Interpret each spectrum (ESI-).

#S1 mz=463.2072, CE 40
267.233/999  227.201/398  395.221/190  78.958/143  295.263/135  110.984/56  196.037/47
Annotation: Ion formula probably C19H37NaO9P-. This ion alone may not settle the call. Estimated probability 0.70. The spectrum may be mixed. Eluted at 653 s.
Peaks: 267.233: C17H31O2- loss of C2H6NaO7P; 227.201: C14H27O2-; 78.958: O3P-

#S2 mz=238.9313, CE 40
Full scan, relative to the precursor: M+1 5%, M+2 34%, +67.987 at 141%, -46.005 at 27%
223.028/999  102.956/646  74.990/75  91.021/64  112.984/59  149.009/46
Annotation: Probably not a sample metabolite as such: salt cluster ion, C3H3O6ClNa3-. This scan alone may not settle the call. Estimated probability 0.92. Eluted at 653 s.

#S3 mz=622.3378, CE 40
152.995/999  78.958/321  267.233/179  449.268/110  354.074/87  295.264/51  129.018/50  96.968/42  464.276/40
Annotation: C29H53NO11P-; most likely C29H54NO11P as [M-H]-. No structure assigned. Likely class: Glycerophospholipids. This scan alone may not settle the call. Estimated probability 0.71. The spectrum may be mixed. Eluted at 653 s.
Peaks: 464.276: C22H43NO7P- loss of C7H10O4; 267.233: C17H31O2-; 152.995: C3H6O5P-; 129.018: C5H5O4-; 96.968: H2O4P-; 78.958: O3P-

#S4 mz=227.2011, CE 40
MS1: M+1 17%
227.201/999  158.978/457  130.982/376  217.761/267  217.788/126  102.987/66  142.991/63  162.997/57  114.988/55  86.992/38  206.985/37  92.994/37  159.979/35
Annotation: Ion formula probably C14H27O2-. Possibly formed in the source. Some main peaks are unassigned, so the spectrum may be mixed. Eluted at 654 s.

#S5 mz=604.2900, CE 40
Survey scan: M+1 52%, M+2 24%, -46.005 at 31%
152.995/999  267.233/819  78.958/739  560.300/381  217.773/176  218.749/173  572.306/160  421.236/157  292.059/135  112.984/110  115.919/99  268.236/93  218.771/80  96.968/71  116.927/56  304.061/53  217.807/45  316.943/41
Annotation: Ion formula probably C28H47NO11P-. Likely class: Glycerophospholipids. Estimated probability 0.74. Eluted at 654 s.
Peaks: 304.061: C18H10NO4-; 292.059: C17H10NO4-; 267.233: C17H31O2-; 152.995: C3H6O5P-; 96.968: H2O4P-; 78.958: O3P-

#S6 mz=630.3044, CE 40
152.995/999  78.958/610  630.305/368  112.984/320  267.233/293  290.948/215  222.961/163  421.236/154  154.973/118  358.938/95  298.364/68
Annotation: Ion formula probably C30H49NO11P-. Estimated probability 0.62. The spectrum may be mixed. Eluted at 654 s.
Peaks: 630.305: C30H49NO11P- (precursor); 154.973: C2H4O6P-; 152.995: C3H6O5P-; 78.958: O3P-

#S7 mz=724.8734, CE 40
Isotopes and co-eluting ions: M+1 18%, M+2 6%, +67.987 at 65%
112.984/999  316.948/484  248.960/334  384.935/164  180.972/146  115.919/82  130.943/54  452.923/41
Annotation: Probably not a sample metabolite as such: salt cluster ion, C11H7O18F6Na8-. Estimated probability 0.87. Eluted at 654 s.

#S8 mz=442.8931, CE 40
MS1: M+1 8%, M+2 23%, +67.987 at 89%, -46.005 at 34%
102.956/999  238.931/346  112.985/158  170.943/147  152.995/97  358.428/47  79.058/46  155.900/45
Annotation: Reads as inorganic or metal-containing ion. Estimated probability 0.80. Eluted at 654 s.

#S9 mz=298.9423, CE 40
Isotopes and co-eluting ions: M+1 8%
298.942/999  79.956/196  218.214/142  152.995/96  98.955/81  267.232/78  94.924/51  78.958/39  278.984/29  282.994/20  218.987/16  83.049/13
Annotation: Reads as inorganic or metal-containing ion. This scan alone may not settle the call. Estimated probability 0.78. Eluted at 654 s.

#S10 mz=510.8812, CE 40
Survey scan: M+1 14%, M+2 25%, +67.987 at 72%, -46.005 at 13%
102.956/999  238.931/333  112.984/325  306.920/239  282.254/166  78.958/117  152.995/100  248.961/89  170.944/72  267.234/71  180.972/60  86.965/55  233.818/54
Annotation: Reads as inorganic or metal-containing ion. Estimated probability 0.80. Eluted at 654 s.

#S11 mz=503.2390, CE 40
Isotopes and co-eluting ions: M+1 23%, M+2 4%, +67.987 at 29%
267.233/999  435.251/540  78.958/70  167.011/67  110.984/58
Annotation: Tentatively the lipid LPA 18:1 (C21H41O7P, [M-H+HCOONa]-). This ion alone may not settle the call. Estimated probability 0.62. Eluted at 655 s.
Peaks: 435.251: C21H40O7P- loss of CHNaO2; 267.233: C17H31O2-; 78.958: O3P-

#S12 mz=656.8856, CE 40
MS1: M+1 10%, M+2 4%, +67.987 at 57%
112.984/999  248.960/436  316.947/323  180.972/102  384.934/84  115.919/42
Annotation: Reads as inorganic or metal-containing ion. Estimated probability 0.80. Eluted at 655 s.

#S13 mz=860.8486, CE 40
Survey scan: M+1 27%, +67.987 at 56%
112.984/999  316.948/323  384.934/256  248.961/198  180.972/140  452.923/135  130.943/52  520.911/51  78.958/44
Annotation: Probably not a sample metabolite as such: salt cluster ion, C13H9O22F6Na10-. Estimated probability 0.63. Eluted at 655 s.

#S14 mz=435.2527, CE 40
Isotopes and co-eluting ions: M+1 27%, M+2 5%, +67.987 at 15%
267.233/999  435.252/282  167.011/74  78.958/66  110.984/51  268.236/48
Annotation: Ion formula probably C21H40O7P-. This ion alone may not settle the call. Eluted at 655 s.

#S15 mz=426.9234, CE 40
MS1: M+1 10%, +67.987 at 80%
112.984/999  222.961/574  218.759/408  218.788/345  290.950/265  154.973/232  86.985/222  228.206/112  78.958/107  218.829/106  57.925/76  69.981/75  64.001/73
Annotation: Reads as inorganic or metal-containing ion. Estimated probability 0.80. Eluted at 655 s.

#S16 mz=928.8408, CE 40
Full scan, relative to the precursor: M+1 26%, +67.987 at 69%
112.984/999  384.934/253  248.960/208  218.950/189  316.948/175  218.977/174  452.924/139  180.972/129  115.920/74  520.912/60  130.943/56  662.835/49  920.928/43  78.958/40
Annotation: Probably not a sample metabolite as such: salt cluster ion, C14H10O24F6Na11-. Estimated probability 0.85. Eluted at 656 s.

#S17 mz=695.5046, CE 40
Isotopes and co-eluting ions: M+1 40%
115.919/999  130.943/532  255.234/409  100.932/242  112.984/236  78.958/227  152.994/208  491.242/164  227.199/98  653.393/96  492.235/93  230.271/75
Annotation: Reads as inorganic or metal-containing ion. Estimated probability 0.80. Eluted at 656 s.

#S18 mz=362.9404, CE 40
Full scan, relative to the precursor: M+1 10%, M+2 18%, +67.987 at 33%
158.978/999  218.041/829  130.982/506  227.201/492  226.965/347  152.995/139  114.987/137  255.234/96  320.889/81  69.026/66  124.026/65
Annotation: Reads as inorganic or metal-containing ion. Estimated probability 0.80. Eluted at 656 s.

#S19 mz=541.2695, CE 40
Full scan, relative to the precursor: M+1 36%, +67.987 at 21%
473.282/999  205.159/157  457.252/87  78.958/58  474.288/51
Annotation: C29H43NaO6P-; most likely C28H43O4P as [M-H+HCOONa]-. No structure assigned. This ion alone may not settle the call. Estimated probability 0.75. Eluted at 656 s.
Peaks: 473.282: C28H42O4P- loss of CHNaO2; 205.159: C14H21O-; 78.958: O3P-

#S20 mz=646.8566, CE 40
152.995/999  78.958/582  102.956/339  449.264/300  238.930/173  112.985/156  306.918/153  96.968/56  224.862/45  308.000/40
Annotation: Reads as inorganic or metal-containing ion. This scan alone may not settle the call. Estimated probability 0.78. The spectrum may be mixed. Eluted at 656 s.

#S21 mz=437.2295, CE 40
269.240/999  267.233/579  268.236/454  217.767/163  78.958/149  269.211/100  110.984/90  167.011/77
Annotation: Ion formula probably C20H38O8P-. This ion alone may not settle the call. Estimated probability 0.53. The spectrum may be mixed. Eluted at 657 s.
Peaks: 269.211: C16H29O3- loss of C4H9O5P; 267.233: C17H31O2- loss of C3H7O6P; 167.011: C4H8O5P-; 110.984: CH4O4P-; 78.958: O3P-

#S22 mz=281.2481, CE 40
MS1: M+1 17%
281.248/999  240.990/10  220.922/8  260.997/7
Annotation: Ion formula probably C18H33O2-. Eluted at 657 s.

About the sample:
Organism or sample type: Edwardsiella tarda
Acquired on: Agilent 6470A
Material: Bacterial cells
Medium: M9 minimal medium
Treatment: control (no arginine)
Time: 5 h
Strain: ATCC 15947
Run details: sample source: Wild-type
Study: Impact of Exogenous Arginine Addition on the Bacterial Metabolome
